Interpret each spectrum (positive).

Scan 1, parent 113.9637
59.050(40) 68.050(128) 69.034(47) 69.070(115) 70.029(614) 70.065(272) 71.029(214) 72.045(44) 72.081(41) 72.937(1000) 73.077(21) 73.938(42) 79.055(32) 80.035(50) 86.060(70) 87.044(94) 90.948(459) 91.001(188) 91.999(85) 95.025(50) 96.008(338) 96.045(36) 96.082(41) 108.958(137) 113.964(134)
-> Reads as iron adduct ion (FeC2H4NO+). Confidence 0.97. RT = 287 s

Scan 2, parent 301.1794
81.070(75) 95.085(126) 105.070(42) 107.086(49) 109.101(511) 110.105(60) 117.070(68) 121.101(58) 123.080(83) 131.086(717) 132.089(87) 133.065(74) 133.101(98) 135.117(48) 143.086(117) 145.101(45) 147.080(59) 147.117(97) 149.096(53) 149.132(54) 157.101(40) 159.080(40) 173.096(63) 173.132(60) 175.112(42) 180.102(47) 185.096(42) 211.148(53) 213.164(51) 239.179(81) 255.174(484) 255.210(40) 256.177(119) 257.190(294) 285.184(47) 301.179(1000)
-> Mass differences fit CO2 to 257.190, CH2O2 to 255.174. Candidate ion formulas, none certain: C19H25O3+ 0.88. Under C19H25O3+: assigned ions: 257.190 C18H25O+, 255.174 C18H23O+, 239.179 C18H23+, 213.164 C16H21+, 211.148 C16H19+, 185.096 C13H13O+, 175.112 C12H15O+, 173.132 C13H17+, 173.096 C12H13O+, 159.080 C11H11O+, 157.101 C12H13+, 149.132 C11H17+, 149.096 C10H13O+, 147.117 C11H15+, 147.080 C10H11O+, 145.101 C11H13+, 143.086 C11H11+, 135.117 C10H15+, 133.101 C10H13+, 133.065 C9H9O+, 131.086 C10H11+, 123.080 C8H11O+, 121.101 C9H13+, 117.070 C9H9+, 109.101 C8H13+, 107.086 C8H11+, 105.070 C8H9+, 95.085 C7H11+, 81.070 C6H9+. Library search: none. RT = 289 s

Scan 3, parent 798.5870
145.101(116) [C11H13+] 147.117(24) 149.132(51) [C11H17+] 199.148(25) 201.164(29) 213.164(22) 215.179(47) [C16H23+] 245.153(36) 255.174(22) 309.257(596) [C23H33+] 310.260(139) 319.241(43) [C24H31+] 327.267(24) 337.252(164) [C24H33O+] 338.255(39) 355.263(521) [C24H35O2+] 356.266(129) 373.273(797) [C24H37O3+] 374.277(204) 391.284(1000) [C24H39O4+] 392.287(259) 393.289(26) 447.347(28)
-> [2M+NH4]+ of C24H38O4; probably 12-Ketolithocholic acid, CC(CCC(=O)O)C1CCC2C3CCC4CC(O)CCC4(C)C3CC(=O)C12C or a near isomer. Class: Steroids and steroid derivatives. This ion alone may not settle the call. Confidence 0.76. RT = 289 s

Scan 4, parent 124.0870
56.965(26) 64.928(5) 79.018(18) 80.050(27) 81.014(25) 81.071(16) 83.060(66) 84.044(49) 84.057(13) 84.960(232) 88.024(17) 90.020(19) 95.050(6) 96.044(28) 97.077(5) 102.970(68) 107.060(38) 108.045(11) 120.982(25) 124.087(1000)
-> Tentative composition C6H10N3+. This spectrum alone may not be enough to confirm it. RT = 290 s

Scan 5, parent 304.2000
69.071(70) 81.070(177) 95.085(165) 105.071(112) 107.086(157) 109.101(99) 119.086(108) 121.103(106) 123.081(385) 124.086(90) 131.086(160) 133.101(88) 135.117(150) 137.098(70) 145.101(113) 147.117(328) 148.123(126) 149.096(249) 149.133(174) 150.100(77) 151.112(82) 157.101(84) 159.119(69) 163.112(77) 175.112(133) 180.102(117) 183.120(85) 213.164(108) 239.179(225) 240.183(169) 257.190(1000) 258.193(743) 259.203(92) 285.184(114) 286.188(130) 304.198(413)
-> Tentative composition C19H27O3+. The selected precursor is its M+1 isotope peak. Confidence 0.52. RT = 290 s

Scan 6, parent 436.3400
55.055(185) [C4H7+] 67.055(266) [C5H7+] 69.071(553) [C5H9+] 81.070(1000) [C6H9+] 83.086(264) [C6H11+] 85.029(586) [C4H5O2+] 93.070(437) [C7H9+] 95.086(786) [C7H11+] 97.102(305) [C7H13+] 98.985(219) 105.071(242) [C8H9+] 107.087(670) [C8H11+] 109.102(817) [C8H13+] 121.041(732) 121.103(490) [C9H13+] 123.118(306) [C9H15+] 125.097(296) [C8H13O+] 133.103(556) 135.119(531) 139.052(192) 145.103(247) 147.119(222) 149.134(256) 155.012(758) 157.103(195) 159.118(325) [C12H15+] 161.134(194) [C12H17+] 171.119(215) 173.134(257) 175.151(302) 197.083(205) 202.109(251) 365.288(186) 367.305(284) 417.284(201) 418.283(223)
-> Tentative composition C26H46NO4+. Confidence 0.77. RT = 291 s.
Candidates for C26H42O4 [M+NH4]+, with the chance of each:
  Maxacalcitol, C=C1C(=CC=C2CCCC3(C)C2CCC3C(C)OCCC(C)(C)O)CC(O)CC1O (0.10)
  not listed (0.90)

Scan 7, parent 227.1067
91.054(226) [C7H7+] 92.057(19) 97.028(49) [C5H5O2+] 99.044(19) [C5H7O2+] 103.054(52) [C8H7+] 105.034(17) 105.070(47) [C8H9+] 107.049(35) [C7H7O+] 115.054(31) [C9H7+] 117.070(424) [C9H9+] 118.073(46) 121.065(209) [C8H9O+] 122.068(17) 123.044(79) [C7H7O2+] 129.070(74) [C10H9+ (loss of C5H6O2)] 131.086(65) [C10H11+ (loss of C5H4O2)] 135.044(72) [C8H7O2+ (loss of C7H8)] 135.081(17) 141.070(33) [C11H9+ (loss of C4H6O2)] 143.086(92) [C11H11+ (loss of C4H4O2)] 144.089(16) 149.060(325) [C9H9O2+ (loss of C6H6)] 150.063(37) 165.070(22) [C13H9+ (loss of C2H6O2)] 166.078(29) 167.085(106) [C13H11+ (loss of C2H4O2)] 168.089(17) 177.070(27) [C14H9+ (loss of CH6O2)] 181.101(30) [C14H13+ (loss of CH2O2)] 194.073(46) 195.080(66) [C14H11O+ (loss of CH4O)] 196.086(25) 199.112(22) [C14H15O+ (loss of CO)] 209.096(35) [C15H13O+ (loss of H2O)] 212.083(76) 227.107(1000) [C15H15O2+ (precursor)]
-> [M+H]+ of C15H14O2; best candidate, uncertain: Pinosylvin methyl ether, COc1cc(O)cc(C=Cc2ccccc2)c1. Class: Stilbenes. Confidence 0.57. RT = 292 s.
Candidates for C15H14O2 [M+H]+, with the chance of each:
  Pinosylvin methyl ether, COc1cc(O)cc(C=Cc2ccccc2)c1 (0.57)
  C=C1C(OC)=CC(=O)C1C=Cc1ccccc1 (0.04)
  5-methoxy-2-[(E)-2-phenylethenyl]phenol, COc1ccc(C=Cc2ccccc2)c(O)c1 (0.03)
  not listed (0.36)

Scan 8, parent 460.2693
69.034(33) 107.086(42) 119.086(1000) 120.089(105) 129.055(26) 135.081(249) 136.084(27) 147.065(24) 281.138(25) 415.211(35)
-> Small ions: 119.086 C9H11+. No confident formula. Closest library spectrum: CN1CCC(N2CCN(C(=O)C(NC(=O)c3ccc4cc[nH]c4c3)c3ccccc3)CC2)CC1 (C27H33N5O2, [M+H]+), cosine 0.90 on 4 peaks; too weak to name it. RT = 294 s

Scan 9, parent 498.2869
81.070(29) 83.086(22) 95.086(38) 104.107(56) [C5H14NO+] 109.101(43) [C8H13+] 119.086(25) 121.103(20) 123.117(45) [C9H15+] 126.022(170) [C2H8NO3S+] 137.098(22) 147.117(23) 149.098(23) 159.119(20) 165.091(1000) [C10H13O2+] 166.095(108) 184.074(63) 208.067(21) 221.190(41) [C15H25O+] 337.252(36) 346.205(116) [C17H32NO4S+] 347.207(26) 447.354(20) 462.266(33)
-> C26H44NO6S+; most likely C26H43NO6S as [M+H]+. No structure assigned. Class: Prenol lipids. Confidence 0.85. RT = 295 s.
Candidates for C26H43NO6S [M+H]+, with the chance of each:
  Cc1c(C)c2c(c(C)c1O)CCC(C)(CCCC(C)CCCC(C)C(=O)NCCS(=O)(=O)O)O2 (in silico) (0.15)
  not listed (0.85)

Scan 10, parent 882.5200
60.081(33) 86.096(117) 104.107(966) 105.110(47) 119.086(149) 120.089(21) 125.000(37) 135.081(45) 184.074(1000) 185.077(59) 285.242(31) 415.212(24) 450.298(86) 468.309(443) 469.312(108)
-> Small ions: 119.086 C9H11+, 104.107 C5H14NO+, 86.096 C5H12N+. No confident formula. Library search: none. RT = 295 s

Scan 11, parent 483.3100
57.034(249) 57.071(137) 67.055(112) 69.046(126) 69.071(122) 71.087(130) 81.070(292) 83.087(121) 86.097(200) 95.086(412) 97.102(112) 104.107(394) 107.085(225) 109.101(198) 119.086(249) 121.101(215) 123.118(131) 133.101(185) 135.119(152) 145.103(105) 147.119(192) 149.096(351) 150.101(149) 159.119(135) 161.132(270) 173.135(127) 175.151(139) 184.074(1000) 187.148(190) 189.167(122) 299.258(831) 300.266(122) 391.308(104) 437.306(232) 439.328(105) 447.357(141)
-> Mass differences fit CH2O2 to 437.306. Small ions: 161.132 C12H17+, 133.101 C10H13+, 121.101 C9H13+, 119.086 C9H11+, 109.101 C8H13+, 107.085 C8H11+, 104.107 C5H14NO+, 97.102 C7H13+, 95.086 C7H11+, 86.097 C5H12N+, 83.087 C6H11+, 81.070 C6H9+, 71.087 C5H11+, 69.071 C5H9+, 69.046 C3H5N2+, 67.055 C5H7+, 57.071 C4H9+, 57.034 C3H5O+. No confident formula. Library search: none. RT = 296 s

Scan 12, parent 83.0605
55.055(138) 56.050(809) [C3H6N+ (loss of HCN)] 56.965(212) 57.071(27) 58.961(17) 59.050(17) 60.958(156) 67.055(21) 71.029(149) 72.938(19) 74.097(70) 80.035(60) 83.061(1000) [C4H7N2+ (precursor)]
-> [M+H]+ of C4H6N2; best candidate, uncertain: Fomepizole, Cc1cn[nH]c1. Class: Azoles. Confidence 0.67. RT = 296 s.
Candidates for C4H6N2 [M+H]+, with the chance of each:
  Fomepizole, Cc1cn[nH]c1 (0.67)
  4-methylimidazole, Cc1cnc[nH]1 (0.07)
  not listed (0.26)

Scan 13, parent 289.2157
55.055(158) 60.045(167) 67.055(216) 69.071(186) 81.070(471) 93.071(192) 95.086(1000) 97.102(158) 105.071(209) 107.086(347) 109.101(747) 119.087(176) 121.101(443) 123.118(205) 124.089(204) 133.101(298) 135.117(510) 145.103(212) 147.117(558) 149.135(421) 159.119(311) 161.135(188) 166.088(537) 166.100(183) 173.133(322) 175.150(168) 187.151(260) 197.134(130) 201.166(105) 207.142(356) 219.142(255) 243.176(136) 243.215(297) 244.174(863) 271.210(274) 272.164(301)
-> Mass differences fit C2H6O to 243.176. Small ions: 173.133 C13H17+, 147.117 C11H15+, 135.117 C10H15+, 133.101 C10H13+, 123.118 C9H15+, 121.101 C9H13+, 109.101 C8H13+, 107.086 C8H11+, 105.071 C8H9+, 97.102 C7H13+, 95.086 C7H11+, 93.071 C7H9+, 81.070 C6H9+, 69.071 C5H9+, 67.055 C5H7+, 60.045 C2H6NO+, 55.055 C4H7+. No confident formula. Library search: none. RT = 297 s

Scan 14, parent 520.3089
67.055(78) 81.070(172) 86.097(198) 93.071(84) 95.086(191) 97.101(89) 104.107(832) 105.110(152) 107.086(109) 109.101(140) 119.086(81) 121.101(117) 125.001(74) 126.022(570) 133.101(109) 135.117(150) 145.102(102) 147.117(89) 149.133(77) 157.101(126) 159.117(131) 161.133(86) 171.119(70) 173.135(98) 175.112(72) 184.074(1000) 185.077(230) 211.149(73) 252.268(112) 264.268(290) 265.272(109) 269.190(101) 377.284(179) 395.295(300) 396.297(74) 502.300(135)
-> Mass differences fit H2O to 502.300. Candidate ion formulas, none certain: C29H46NO5S+ 0.58. Under C29H46NO5S+: main product ions: 502.300 C29H44NO4S+, 377.284 C27H37O+, 269.190 C19H25O+, 264.268 C18H34N+, 252.268 C17H34N+, 211.149 C16H19+, 175.112 C12H15O+, 173.135 C10H21S+, 171.119 C10H19S+, 161.133 C12H17+, 159.117 C12H15+, 157.101 C12H13+, 149.133 C11H17+, 147.117 C11H15+, 145.102 C11H13+, 135.117 C10H15+, 133.101 C10H13+, 126.022 C2H8NO3S+, 121.101 C9H13+, 119.086 C9H11+, 109.101 C8H13+, 107.086 C8H11+, 104.107 C5H14NO+, 97.101 C7H13+, 95.086 C7H11+, 93.071 C7H9+, 86.097 C5H12N+, 81.070 C6H9+, 67.055 C5H7+. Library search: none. RT = 298 s

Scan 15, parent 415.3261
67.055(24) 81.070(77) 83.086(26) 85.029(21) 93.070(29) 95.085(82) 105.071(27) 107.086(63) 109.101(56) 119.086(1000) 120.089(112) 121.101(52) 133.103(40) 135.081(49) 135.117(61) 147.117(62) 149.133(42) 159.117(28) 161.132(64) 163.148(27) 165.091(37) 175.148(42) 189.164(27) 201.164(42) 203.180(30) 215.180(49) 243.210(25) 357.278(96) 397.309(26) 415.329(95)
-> Small ions: 161.132 C12H17+, 147.117 C11H15+, 135.117 C10H15+, 121.101 C9H13+, 119.086 C9H11+, 109.101 C8H13+, 107.086 C8H11+, 95.085 C7H11+, 81.070 C6H9+. No confident formula. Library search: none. RT = 299 s

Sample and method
Organism: Mus musculus
Instrument: Q Exactive
Treatment: intermittent hypoxia and hypercapnia
Genotype: Ldlr knockout
Time: age 14.5 weeks
Material: feces
Medium: high-fat diet
Health: obstructive sleep apnea model
Method: RPLC positive mode Q Exactive
Project: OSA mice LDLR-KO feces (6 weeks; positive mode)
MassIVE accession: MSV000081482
